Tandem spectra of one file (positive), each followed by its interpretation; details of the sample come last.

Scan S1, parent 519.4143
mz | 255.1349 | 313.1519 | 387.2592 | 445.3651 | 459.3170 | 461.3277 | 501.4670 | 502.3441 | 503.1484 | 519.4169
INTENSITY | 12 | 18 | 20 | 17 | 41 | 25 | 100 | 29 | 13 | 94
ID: Tentative composition C31H55N2O4+. This scan alone may not settle the call. Some main peaks are unassigned, so the spectrum may be mixed. Retention time: 87.3 min.

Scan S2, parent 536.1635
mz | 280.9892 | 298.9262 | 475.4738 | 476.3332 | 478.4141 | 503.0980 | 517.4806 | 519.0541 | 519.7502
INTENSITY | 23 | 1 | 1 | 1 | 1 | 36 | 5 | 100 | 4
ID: Reads as siloxane background ion. This scan alone may not settle the call. Retention time: 87.4 min.

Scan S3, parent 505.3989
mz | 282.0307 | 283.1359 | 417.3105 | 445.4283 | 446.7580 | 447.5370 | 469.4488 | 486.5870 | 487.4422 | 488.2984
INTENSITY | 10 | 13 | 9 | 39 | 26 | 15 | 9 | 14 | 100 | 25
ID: Tentative composition C30H53N2O4+. This scan alone may not settle the call. Some main peaks are unassigned, so the spectrum may be mixed. Retention time: 87.5 min.

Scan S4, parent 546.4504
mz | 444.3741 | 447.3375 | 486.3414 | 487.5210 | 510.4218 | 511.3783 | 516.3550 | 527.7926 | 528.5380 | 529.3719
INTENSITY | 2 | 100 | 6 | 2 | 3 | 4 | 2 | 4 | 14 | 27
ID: Tentative composition C34H60NO4+. This scan alone may not settle the call. Retention time: 87.5 min.

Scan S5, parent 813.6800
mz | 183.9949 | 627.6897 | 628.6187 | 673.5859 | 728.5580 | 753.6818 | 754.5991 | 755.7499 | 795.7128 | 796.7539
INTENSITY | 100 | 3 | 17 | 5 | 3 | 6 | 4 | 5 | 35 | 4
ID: Tentative composition C47H94N2O6P+. This scan alone may not settle the call. Retention time: 87.6 min.

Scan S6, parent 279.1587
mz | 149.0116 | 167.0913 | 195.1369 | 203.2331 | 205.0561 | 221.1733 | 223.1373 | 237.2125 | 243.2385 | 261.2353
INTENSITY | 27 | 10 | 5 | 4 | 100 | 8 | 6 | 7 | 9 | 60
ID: Ion formula C16H23O4+; adduct and structure open. This scan alone may not settle the call. Some main peaks are unassigned, so the spectrum may be mixed. Retention time: 87.7 min.

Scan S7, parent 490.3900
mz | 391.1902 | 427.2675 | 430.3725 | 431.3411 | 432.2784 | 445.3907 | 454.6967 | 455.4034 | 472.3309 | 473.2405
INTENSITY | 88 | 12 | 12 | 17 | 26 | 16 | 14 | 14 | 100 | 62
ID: Tentative composition C30H52NO4+. This scan alone may not settle the call. Some main peaks are unassigned, so the spectrum may be mixed. Retention time: 87.8 min.

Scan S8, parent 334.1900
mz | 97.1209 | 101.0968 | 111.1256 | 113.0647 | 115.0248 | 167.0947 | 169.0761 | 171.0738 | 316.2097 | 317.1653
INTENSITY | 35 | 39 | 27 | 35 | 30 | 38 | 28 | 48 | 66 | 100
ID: Mass differences fit NH3 to 317.1653. Fragments with one fitting formula: 101.0968 C6H13O+. Retention time: 87.8 min.

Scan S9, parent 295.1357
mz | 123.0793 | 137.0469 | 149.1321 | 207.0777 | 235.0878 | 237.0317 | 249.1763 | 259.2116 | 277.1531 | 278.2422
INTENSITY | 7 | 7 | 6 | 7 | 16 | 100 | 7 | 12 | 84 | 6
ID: Reads as siloxane background ion. This scan alone may not settle the call. Retention time: 87.8 min.

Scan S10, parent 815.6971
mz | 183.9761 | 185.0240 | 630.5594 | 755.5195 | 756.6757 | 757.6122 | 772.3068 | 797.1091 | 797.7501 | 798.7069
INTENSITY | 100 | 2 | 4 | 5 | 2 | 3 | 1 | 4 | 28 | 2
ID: Tentative composition C47H96N2O6P+. This scan alone may not settle the call. Retention time: 87.9 min.

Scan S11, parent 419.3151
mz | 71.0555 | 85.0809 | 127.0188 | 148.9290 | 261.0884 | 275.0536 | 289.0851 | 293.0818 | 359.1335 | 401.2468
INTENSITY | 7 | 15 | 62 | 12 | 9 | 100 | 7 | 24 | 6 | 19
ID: Tentative composition C26H43O4+. This scan alone may not settle the call. Some main peaks are unassigned, so the spectrum may be mixed. Retention time: 87.9 min.

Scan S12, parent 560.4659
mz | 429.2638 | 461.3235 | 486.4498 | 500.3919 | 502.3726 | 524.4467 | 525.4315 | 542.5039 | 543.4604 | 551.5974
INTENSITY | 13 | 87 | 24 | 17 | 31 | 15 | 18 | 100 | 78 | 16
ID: Tentative composition C35H62NO4+. This scan alone may not settle the call. Retention time: 88.0 min.

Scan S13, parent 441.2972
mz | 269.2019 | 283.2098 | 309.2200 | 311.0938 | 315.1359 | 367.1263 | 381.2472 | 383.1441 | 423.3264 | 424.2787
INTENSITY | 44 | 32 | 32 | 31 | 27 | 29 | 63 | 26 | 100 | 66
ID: Tentative composition C26H42NaO4+. Another ion of the same compound would help confirm this. Retention time: 88.0 min.

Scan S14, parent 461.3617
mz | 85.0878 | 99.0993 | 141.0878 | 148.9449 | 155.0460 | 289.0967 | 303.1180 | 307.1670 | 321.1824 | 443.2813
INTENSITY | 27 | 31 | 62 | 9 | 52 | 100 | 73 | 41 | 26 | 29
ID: Ion formula C29H49O4+; adduct and structure open. This scan alone may not settle the call. Some main peaks are unassigned, so the spectrum may be mixed. Retention time: 88.1 min.

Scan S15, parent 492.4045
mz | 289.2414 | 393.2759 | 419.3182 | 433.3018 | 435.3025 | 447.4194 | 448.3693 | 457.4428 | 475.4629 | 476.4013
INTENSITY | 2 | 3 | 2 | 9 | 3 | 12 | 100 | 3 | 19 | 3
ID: Tentative composition C30H54NO4+. This scan alone may not settle the call. Some main peaks are unassigned, so the spectrum may be mixed. Retention time: 88.1 min.

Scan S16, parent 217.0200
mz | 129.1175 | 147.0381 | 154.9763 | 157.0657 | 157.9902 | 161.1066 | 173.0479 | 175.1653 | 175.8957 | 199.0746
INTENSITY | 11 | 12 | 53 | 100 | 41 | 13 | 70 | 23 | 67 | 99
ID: No confident match or formula. Retention time: 88.2 min.

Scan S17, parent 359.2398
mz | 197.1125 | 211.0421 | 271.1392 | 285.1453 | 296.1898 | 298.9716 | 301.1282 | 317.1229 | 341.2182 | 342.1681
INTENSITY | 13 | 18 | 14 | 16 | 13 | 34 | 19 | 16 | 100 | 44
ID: Unassigned. Retention time: 88.2 min.

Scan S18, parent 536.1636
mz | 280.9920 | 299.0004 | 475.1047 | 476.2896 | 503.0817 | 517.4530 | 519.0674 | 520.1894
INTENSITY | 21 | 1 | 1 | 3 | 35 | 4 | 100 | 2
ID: Reads as siloxane background ion. This scan alone may not settle the call. Retention time: 88.4 min.

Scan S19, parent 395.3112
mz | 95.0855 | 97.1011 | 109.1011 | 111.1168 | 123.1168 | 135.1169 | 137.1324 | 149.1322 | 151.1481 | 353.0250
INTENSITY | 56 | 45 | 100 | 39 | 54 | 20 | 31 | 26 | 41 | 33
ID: Fragments with one fitting formula: 151.1481 C11H19+, 149.1322 C11H17+, 137.1324 C10H17+, 135.1169 C10H15+, 123.1168 C9H15+, 111.1168 C8H15+, 109.1011 C8H13+, 97.1011 C7H13+, 95.0855 C7H11+. Retention time: 88.4 min.

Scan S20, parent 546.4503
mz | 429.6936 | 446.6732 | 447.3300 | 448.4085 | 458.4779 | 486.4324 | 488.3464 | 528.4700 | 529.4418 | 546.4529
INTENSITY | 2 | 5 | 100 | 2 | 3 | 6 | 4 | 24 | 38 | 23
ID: Tentative composition C34H60NO4+. This scan alone may not settle the call. Retention time: 88.5 min.

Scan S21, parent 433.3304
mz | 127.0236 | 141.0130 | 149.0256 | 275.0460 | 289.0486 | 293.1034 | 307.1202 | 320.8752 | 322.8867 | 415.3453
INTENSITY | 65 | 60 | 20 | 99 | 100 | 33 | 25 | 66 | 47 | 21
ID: Tentative composition C27H45O4+. This scan alone may not settle the call. Some main peaks are unassigned, so the spectrum may be mixed. Retention time: 88.5 min.

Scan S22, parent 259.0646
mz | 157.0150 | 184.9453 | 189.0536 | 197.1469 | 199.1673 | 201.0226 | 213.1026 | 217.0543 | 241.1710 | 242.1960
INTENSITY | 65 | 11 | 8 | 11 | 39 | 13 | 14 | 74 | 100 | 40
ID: Mass differences fit C2H2O to 217.0543. Retention time: 88.6 min.

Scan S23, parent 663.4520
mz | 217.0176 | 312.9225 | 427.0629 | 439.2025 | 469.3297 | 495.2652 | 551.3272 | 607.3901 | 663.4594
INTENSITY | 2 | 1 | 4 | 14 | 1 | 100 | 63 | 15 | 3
annotation | - | - | - | C26H32O4P+ | - | C30H40O4P+ | C34H48O4P+ | C38H56O4P+ (C4H8 lost) | C42H64O4P+ precursor
ID: [M+H]+ of C42H63O4P, probably Tris(2,4-di-tert-butylphenyl)phosphate, CC(C)(C)c1ccc(OP(=O)(Oc2ccc(C(C)(C)C)cc2C(C)(C)C)Oc2ccc(C(C)(C)C)cc2C(C)(C)C)c(C(C)(C)C)c1. Retention time: 88.6 min.
Possible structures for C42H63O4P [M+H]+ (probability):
Tris(2,4-di-tert-butylphenyl)phosphate, CC(C)(C)c1ccc(OP(=O)(Oc2ccc(C(C)(C)C)cc2C(C)(C)C)Oc2ccc(C(C)(C)C)cc2C(C)(C)C)c(C(C)(C)C)c1, p=0.80
tris(3,5-ditert-butylphenyl) phosphate, CC(C)(C)c1cc(OP(=O)(Oc2cc(C(C)(C)C)cc(C(C)(C)C)c2)Oc2cc(C(C)(C)C)cc(C(C)(C)C)c2)cc(C(C)(C)C)c1, p=0.04
other, p=0.16

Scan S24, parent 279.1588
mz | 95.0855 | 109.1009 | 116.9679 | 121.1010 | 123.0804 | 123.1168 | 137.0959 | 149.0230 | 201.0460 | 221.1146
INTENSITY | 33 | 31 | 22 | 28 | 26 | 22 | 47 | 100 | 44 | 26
annotation | C7H11+ | C8H13+ | - | C9H13+ | C8H11O+ | C9H15+ | C9H13O+ | C8H5O3+ | - | -
ID: Likely formula C16H22O4 ([M+H]+, ion C16H23O4+). Likely class: Benzene and substituted derivatives. Retention time: 88.8 min.
Possible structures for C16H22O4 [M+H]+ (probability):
Dibutyl phthalate, CCCCOC(=O)c1ccccc1C(=O)OCCCC, p=0.30
Diisobutyl phthalate, CC(C)COC(=O)c1ccccc1C(=O)OCC(C)C, p=0.06
MEHP, CCCCC(CC)COC(=O)c1ccccc1C(=O)O, p=0.03
other, p=0.61

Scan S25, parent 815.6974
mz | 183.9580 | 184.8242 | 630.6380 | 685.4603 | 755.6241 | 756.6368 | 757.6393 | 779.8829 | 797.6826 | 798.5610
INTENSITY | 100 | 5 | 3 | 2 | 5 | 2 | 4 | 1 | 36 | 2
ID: Tentative composition C47H96N2O6P+. This scan alone may not settle the call. Some main peaks are unassigned, so the spectrum may be mixed. Retention time: 88.9 min.

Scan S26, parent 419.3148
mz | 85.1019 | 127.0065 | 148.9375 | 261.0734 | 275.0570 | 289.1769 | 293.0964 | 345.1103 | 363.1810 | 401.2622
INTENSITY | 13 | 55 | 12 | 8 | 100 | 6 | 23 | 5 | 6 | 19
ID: Tentative composition C26H43O4+. This scan alone may not settle the call. Some main peaks are unassigned, so the spectrum may be mixed. Retention time: 88.9 min.

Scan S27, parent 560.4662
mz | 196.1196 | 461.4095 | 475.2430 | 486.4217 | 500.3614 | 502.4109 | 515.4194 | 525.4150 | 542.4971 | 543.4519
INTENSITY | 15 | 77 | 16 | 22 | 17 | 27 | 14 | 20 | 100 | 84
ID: Tentative composition C35H62NO4+. This scan alone may not settle the call. Some main peaks are unassigned, so the spectrum may be mixed. Retention time: 89.0 min.

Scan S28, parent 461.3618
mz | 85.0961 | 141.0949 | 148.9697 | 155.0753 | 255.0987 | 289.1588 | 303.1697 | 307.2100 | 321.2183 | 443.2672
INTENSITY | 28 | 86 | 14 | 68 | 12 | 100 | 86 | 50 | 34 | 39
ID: Ion formula C29H49O4+; adduct and structure open. This scan alone may not settle the call. Some main peaks are unassigned, so the spectrum may be mixed. Retention time: 89.1 min.

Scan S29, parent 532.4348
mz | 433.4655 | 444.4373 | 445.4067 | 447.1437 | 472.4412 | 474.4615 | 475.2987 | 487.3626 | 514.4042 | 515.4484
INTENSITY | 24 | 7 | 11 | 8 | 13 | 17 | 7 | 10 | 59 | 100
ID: Tentative composition C33H58NO4+. This scan alone may not settle the call. Retention time: 89.2 min.

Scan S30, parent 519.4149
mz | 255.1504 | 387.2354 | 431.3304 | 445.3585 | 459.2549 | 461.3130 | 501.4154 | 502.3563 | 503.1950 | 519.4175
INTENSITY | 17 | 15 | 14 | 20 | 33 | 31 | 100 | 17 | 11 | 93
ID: Tentative composition C31H55N2O4+. This scan alone may not settle the call. Retention time: 89.4 min.

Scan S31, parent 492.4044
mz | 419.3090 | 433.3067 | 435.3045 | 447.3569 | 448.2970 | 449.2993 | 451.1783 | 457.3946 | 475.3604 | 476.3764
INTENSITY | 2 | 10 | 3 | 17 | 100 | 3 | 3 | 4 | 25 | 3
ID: Tentative composition C30H54NO4+. This scan alone may not settle the call. Some main peaks are unassigned, so the spectrum may be mixed. Retention time: 89.4 min.

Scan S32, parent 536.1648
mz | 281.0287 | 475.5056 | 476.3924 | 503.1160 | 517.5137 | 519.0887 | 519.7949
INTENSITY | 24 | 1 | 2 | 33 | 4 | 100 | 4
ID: Reads as siloxane background ion. This scan alone may not settle the call. Retention time: 89.5 min.

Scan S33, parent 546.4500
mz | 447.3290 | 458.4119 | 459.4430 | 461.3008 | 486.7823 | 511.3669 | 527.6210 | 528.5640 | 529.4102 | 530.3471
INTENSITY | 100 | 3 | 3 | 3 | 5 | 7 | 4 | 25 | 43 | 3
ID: Tentative composition C34H60NO4+. This scan alone may not settle the call. Some main peaks are unassigned, so the spectrum may be mixed. Retention time: 89.5 min.

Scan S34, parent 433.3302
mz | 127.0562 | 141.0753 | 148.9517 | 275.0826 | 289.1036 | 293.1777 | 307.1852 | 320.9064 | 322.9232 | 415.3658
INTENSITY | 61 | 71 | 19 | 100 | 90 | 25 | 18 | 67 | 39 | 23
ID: Tentative composition C27H45O4+. This scan alone may not settle the call. Some main peaks are unassigned, so the spectrum may be mixed. Retention time: 89.6 min.

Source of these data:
Organism: Mus musculus
MS platform: LTQ Orbitrap Velos
Time: 4 days
Material: lung
Method: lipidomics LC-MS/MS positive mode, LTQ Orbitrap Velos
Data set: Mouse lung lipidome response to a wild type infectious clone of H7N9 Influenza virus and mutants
